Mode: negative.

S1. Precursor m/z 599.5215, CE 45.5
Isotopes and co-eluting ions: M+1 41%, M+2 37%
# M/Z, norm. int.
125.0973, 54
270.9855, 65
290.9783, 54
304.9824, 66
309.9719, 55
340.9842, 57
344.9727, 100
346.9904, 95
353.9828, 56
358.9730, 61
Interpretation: Ion formula probably C36H71O6-. Some main peaks are unassigned, so the spectrum may be mixed. It comes off at 764 s.

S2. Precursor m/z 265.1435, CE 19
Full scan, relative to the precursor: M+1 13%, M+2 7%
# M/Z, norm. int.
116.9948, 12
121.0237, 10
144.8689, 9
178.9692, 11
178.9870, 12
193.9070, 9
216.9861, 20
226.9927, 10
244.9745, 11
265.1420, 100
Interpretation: Ion formula probably C15H21O4-. A better scan would help confirm this. It comes off at 839 s.

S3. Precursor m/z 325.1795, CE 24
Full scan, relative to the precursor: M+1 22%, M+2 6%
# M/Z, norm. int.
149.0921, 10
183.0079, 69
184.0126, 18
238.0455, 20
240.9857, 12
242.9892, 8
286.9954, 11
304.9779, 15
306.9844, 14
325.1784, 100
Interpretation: Formula candidates: C21H25O3- (13% of fragment height). It comes off at 823 s.

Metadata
Sample origin: Homo sapiens
Mass spectrometer: Agilent 6550 QTOF
Material: follicular fluid
Method: RPLC negative mode
Run details: sample source: Follicular fluid; fertility status: Control
Title: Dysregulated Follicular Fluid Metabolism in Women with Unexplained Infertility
